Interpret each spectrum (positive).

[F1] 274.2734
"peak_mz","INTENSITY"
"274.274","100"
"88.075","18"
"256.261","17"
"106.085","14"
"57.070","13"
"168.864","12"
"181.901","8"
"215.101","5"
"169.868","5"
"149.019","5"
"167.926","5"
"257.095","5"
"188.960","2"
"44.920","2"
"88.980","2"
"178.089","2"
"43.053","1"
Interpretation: Fragments: 106.085 C4H12NO2+, 88.075 C4H10NO+, 57.070 C4H9+. [M+H]+ of C16H35NO2; a weak lead is Lauryldiethanolamine, CCCCCCCCCCCCN(CCO)CCO or something close to it.

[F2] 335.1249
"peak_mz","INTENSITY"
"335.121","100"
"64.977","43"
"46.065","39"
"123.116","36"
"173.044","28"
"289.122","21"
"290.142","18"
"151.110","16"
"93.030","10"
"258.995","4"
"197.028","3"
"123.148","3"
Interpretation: Small ions: 123.116 C9H15+, 46.065 C2H8N+. No confident formula. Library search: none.

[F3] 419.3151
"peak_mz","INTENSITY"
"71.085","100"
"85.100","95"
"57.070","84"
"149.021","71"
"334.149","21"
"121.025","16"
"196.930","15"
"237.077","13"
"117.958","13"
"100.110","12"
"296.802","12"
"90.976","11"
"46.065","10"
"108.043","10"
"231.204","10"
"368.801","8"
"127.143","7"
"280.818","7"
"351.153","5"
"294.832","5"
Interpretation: [M+H]+ of C26H42O4; a weak lead is Diisononyl phthalate, CC(C)CCCCCCOC(=O)c1ccccc1C(=O)OCCCCCCC(C)C or something close to it. Likely class: Benzene and substituted derivatives. A better scan would help confirm this.
Chance of each structure for C26H42O4 [M+H]+: Diisononyl phthalate, CC(C)CCCCCCOC(=O)c1ccccc1C(=O)OCCCCCCC(C)C: 66% | Bis(3,5,5-trimethylhexyl) phthalate, CC(CCOC(=O)c1ccccc1C(=O)OCCC(C)CC(C)(C)C)CC(C)(C)C: 7% | something else: 27%

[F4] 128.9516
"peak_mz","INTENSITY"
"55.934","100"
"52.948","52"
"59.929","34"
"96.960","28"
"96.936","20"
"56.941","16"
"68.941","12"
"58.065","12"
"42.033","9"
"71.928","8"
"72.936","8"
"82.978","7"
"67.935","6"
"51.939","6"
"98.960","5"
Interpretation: Likely inorganic or metal-containing ion.

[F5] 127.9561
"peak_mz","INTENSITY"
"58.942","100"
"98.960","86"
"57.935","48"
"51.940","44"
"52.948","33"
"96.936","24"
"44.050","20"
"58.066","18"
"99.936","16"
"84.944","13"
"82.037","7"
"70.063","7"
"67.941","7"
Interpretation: Likely inorganic or metal-containing ion.

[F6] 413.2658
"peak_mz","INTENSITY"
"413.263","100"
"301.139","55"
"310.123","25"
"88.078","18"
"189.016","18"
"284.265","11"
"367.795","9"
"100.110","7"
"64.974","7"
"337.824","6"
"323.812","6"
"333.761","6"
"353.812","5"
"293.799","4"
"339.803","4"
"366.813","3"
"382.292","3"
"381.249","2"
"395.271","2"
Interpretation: Peaks explained: 301.139 C16H22NaO4+, 189.016 C8H6NaO4+. [M+Na]+ of C24H38O4; a weak lead is Diisooctyl phthalate, CC(C)CCCCCOC(=O)c1ccccc1C(=O)OCCCCCC(C)C or something close to it.

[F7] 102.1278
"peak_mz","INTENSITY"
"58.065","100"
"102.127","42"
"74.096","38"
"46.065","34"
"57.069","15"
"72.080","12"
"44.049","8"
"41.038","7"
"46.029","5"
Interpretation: Precursor loses C2H4 to 74.096, C2H7N to 57.069, C4H8 to 46.065. Fragments: 74.096 C4H12N+, 58.065 C3H8N+, 46.065 C2H8N+. [M+H]+ of C6H15N, probably Triethylamine, CCN(CC)CC. Likely class: Organonitrogen compounds.
Chance of each structure for C6H15N [M+H]+: Triethylamine, CCN(CC)CC: 80% | something else: 20%

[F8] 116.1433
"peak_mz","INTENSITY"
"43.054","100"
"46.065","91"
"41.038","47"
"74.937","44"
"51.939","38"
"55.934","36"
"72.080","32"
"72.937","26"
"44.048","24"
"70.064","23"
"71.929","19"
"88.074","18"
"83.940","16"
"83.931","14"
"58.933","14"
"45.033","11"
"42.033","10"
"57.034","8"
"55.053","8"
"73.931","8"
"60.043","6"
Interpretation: Main product ions: 46.065 C2H8N+, 43.054 C3H7+. C7H18N+; most likely C7H17N as [M+H]+. No structure assigned. Likely class: Organonitrogen compounds.
Chance of each structure for C7H17N [M+H]+: N,N-dimethylpentan-1-amine, CCCCCN(C)C: 10% | something else: 90%

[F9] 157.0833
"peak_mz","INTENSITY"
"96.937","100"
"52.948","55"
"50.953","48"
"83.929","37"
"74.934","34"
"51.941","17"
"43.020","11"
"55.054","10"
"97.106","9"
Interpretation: Likely inorganic or metal-containing ion.

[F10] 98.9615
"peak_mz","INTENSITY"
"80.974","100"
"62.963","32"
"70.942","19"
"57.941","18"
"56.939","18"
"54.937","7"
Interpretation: Likely inorganic or metal-containing ion.

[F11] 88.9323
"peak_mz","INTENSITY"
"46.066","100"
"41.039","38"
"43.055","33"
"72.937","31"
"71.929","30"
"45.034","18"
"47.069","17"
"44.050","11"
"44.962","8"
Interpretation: Probably not a sample metabolite as such: iron adduct ion, FeHO2+.

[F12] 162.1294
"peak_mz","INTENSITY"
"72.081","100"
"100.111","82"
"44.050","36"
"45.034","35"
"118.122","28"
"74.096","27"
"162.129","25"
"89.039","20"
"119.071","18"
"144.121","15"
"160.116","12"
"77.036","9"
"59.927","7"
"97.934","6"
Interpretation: Small ions: 100.111 C6H14N+, 89.039 C7H5+, 74.096 C4H12N+, 72.081 C4H10N+, 44.050 C2H6N+. No confident formula. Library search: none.

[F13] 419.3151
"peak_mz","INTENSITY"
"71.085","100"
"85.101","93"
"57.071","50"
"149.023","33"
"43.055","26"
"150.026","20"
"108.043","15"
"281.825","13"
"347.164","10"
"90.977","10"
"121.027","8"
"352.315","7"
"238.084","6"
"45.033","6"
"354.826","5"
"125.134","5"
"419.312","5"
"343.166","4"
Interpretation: Best ion formula, uncertain: C26H43O4+. This spectrum alone may not be enough to confirm it.

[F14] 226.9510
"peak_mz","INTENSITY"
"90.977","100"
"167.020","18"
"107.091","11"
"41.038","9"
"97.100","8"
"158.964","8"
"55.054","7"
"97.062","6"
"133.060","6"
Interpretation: No confident formula. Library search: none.

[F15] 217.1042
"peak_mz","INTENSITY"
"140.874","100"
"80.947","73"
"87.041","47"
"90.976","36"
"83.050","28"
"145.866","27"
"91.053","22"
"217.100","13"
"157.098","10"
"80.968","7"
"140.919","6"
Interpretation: Small ions: 91.053 C7H7+. Commonly read as 91.053 (benzyl or tropylium), though other structures fit. No confident formula. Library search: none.

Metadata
Organism: Homo sapiens
Instrument: 6545 Q-TOF LC/MS
Study: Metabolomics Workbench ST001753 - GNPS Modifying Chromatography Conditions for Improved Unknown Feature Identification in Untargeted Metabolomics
Tags: GNPS
